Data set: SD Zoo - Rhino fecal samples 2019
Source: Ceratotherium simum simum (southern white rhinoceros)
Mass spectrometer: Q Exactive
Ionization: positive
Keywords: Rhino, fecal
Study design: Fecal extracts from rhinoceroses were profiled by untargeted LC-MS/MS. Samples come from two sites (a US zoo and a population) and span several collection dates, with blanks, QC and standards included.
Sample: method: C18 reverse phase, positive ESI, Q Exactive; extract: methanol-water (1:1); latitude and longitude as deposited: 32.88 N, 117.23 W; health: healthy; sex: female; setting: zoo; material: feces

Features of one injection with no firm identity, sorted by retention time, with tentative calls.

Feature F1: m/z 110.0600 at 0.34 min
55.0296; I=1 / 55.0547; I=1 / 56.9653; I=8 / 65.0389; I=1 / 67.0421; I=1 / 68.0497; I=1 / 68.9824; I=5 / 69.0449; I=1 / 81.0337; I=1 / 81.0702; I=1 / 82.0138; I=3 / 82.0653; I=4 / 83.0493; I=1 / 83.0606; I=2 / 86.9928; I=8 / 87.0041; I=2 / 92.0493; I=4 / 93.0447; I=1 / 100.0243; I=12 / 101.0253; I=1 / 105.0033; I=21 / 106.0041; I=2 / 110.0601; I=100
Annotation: The ion is C6H8NO+. Another ion of the same compound would help confirm this.

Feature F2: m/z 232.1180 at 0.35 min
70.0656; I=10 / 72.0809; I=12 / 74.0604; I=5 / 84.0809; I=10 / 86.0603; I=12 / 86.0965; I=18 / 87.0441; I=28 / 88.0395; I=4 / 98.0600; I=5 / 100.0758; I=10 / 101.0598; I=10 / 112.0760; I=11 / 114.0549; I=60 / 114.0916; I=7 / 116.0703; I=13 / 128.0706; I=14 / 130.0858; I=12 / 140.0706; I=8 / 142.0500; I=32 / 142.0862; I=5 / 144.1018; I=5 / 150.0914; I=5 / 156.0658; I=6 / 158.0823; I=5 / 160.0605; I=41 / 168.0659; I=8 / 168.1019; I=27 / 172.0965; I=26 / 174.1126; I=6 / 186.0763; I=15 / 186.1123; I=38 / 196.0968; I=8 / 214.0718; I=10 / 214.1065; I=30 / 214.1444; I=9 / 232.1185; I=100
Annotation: Likely formula C10H17NO5 ([M+H]+, ion C10H18NO5+).
Fragment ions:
232.1185 precursor
214.1065 C10H16NO4+ loss of H2O
196.0968 C10H14NO3+ loss of 2 H2O
186.1123 C9H16NO3+ loss of CH2O2
186.0763 C8H12NO4+ loss of C2H6O
174.1126 C8H16NO3+ loss of C2H2O2
172.0965 C8H14NO3+ loss of C2H4O2
168.1019 C9H14NO2+ loss of CH2O2 + H2O
168.0659 C8H10NO3+ loss of C2H8O2
160.0605 C6H10NO4+ loss of C4H8O
156.0658 C7H10NO3+ loss of C3H8O2
150.0914 C9H12NO+ loss of CH6O4
144.1018 C7H14NO2+ loss of C3H4O3
142.0862 C7H12NO2+ loss of C3H6O3
142.0500 C6H8NO3+ loss of C4H10O2
140.0706 C7H10NO2+ loss of C3H8O3
130.0858 C6H12NO2+ loss of C4H6O3
128.0706 C6H10NO2+ loss of C4H8O3
116.0703 C5H10NO2+ loss of C5H8O3
114.0916 C6H12NO+ loss of C4H6O4
114.0549 C5H8NO2+ loss of C5H10O3
112.0760 C6H10NO+ loss of C4H8O4
101.0598 C5H9O2+ loss of C5H9NO3
100.0758 C5H10NO+ loss of C5H8O4
98.0600 C5H8NO+ loss of C5H10O4
88.0395 C3H6NO2+ loss of C7H12O3
87.0441 C4H7O2+ loss of C6H11NO3
86.0965 C5H12N+ loss of C5H6O5
86.0603 C4H8NO+ loss of C6H10O4
84.0809 C5H10N+ loss of C5H8O5
74.0604 C3H8NO+ loss of C7H10O4
72.0809 C4H10N+ loss of C6H8O5
70.0656 C4H8N+ loss of C6H10O5

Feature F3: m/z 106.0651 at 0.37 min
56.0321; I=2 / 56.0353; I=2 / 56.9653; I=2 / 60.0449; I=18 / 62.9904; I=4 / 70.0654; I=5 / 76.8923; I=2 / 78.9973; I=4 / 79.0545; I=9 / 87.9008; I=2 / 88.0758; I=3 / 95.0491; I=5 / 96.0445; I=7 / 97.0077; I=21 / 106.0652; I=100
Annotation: The ion is C7H8N+. May be an in-source fragment.

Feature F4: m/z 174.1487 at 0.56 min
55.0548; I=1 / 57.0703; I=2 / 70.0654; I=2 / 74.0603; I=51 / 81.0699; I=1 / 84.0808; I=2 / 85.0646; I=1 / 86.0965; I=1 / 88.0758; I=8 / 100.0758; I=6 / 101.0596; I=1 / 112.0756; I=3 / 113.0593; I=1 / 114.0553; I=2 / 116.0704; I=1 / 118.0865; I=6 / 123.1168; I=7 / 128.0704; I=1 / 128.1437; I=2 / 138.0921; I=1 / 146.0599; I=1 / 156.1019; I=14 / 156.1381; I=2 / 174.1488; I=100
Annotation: Tentatively CC1(C)CC(O)CC(C)(C)N1O (C9H19NO2, [M+H]+).
Fragment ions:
174.1488 precursor
156.1381 C9H18NO+ loss of H2O
118.0865 C5H12NO2+ loss of C4H8
112.0756 C6H10NO+ loss of C3H10O
100.0758 C5H10NO+ loss of C4H10O
88.0758 C4H10NO+ loss of C5H10O
74.0603 C3H8NO+ loss of C6H12O
70.0654 C4H8N+ loss of C5H12O2
Ranked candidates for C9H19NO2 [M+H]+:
0.58 CC1(C)CC(O)CC(C)(C)N1O
0.07 (1-hydroxy-2,2,5,5-tetramethylpyrrolidin-3-yl)methanol, CC1(C)CC(CO)C(C)(C)N1O
0.05 1-hydroxy-4-methoxy-2,2,6-trimethylpiperidine, COC1CC(C)N(O)C(C)(C)C1
0.30 other

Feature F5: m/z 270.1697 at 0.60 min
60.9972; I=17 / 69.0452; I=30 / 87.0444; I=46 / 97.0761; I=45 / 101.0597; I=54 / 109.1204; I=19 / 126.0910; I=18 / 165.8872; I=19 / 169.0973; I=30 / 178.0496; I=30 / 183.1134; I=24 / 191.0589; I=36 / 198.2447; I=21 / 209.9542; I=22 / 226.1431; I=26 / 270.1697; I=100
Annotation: Tentative composition C14H24NO4+.

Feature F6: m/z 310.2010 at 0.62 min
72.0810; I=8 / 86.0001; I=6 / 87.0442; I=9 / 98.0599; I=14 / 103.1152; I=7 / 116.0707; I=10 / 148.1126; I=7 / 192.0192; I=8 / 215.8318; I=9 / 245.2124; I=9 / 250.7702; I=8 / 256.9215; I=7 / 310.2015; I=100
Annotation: Likely formula C17H27NO4 ([M+H]+, ion C17H28NO4+).
Fragment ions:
310.2015 precursor
148.1126 C10H14N+ loss of C7H14O4
116.0707 C5H10NO2+ loss of C12H18O2
98.0599 C5H8NO+
87.0442 C4H7O2+
72.0810 C4H10N+
Ranked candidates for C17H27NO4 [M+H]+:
0.13 Metipranolol, CC(=O)Oc1c(C)cc(OCC(O)CNC(C)C)c(C)c1C
0.07 Cyclizidine C, CC(C=CC1CC1)=CC1C(O)C(C)(O)C2C(O)C(O)CCN12
0.80 other

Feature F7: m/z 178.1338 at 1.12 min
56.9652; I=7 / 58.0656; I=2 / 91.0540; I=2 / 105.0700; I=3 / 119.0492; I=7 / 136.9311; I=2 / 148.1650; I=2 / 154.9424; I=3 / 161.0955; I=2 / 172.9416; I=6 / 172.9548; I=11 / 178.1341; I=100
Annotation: Tentative composition C10H16N3+. This scan alone may not settle the call.

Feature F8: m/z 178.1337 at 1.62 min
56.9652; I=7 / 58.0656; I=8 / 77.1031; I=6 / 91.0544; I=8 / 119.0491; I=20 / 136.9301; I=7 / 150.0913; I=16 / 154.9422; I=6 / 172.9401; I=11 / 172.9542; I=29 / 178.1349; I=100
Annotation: Tentative composition C10H16N3+. This spectrum alone may not be enough to confirm it.

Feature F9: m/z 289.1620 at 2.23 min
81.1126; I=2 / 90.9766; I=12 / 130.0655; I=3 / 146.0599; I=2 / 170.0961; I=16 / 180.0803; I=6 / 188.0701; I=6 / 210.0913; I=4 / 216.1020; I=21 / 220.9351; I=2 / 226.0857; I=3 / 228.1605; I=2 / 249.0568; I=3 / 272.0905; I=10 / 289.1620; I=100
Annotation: Unassigned.

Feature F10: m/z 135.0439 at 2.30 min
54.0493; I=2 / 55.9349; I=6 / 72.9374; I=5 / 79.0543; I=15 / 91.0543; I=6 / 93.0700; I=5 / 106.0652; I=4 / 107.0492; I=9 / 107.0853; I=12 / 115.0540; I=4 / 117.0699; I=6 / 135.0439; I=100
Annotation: The ion is C8H7O2+.

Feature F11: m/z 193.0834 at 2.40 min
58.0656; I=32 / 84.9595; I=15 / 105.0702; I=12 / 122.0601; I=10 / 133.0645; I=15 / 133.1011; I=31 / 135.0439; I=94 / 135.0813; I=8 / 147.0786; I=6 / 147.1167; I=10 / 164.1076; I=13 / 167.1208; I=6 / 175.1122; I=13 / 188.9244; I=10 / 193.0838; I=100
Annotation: Tentative composition C9H14NaO3+. Another ion of the same compound would help confirm this.

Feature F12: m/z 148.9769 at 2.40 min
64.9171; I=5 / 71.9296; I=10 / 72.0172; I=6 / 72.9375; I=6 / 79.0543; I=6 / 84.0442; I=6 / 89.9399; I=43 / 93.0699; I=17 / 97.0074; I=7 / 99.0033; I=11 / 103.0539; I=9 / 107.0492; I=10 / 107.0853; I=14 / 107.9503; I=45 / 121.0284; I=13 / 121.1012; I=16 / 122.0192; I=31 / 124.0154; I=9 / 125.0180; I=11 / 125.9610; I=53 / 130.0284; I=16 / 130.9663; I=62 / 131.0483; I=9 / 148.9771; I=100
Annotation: Likely iron adduct ion: FeC2H7NO3+.

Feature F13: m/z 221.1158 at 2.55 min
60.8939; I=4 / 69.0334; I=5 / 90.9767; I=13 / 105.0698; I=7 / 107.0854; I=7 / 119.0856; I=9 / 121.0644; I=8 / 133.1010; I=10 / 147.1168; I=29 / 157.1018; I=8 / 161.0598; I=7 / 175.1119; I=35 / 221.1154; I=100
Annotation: Losses from the precursor: C2H2O3 to 147.1168. Fragments with one fitting formula: 147.1168 C11H15+, 133.1010 C10H13+, 121.0644 C8H9O+, 119.0856 C9H11+, 107.0854 C8H11+, 105.0698 C8H9+, 69.0334 C4H5O+.

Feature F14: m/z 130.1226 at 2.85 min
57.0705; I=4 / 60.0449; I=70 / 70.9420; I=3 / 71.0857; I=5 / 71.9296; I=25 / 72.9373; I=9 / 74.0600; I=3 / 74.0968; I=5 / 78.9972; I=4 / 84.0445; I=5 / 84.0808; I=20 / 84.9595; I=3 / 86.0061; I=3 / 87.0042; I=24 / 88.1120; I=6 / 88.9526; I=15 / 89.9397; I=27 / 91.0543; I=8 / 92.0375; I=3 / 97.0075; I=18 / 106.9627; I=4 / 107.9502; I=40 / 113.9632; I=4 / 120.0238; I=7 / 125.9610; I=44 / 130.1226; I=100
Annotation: Likely formula C7H15NO ([M+H]+, ion C7H16NO+).

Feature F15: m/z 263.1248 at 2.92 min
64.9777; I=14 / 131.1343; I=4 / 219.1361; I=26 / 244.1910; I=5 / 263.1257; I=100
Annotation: Tentative composition C13H20NaO4+. This scan alone may not settle the call.
Fragment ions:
263.1257 precursor
219.1361 C12H20NaO2+ loss of CO2

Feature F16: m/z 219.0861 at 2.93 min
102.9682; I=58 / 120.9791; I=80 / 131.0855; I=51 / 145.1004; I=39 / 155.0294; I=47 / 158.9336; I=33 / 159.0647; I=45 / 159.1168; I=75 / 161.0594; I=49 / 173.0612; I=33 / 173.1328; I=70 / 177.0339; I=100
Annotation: Tentative composition C9H15O6+.
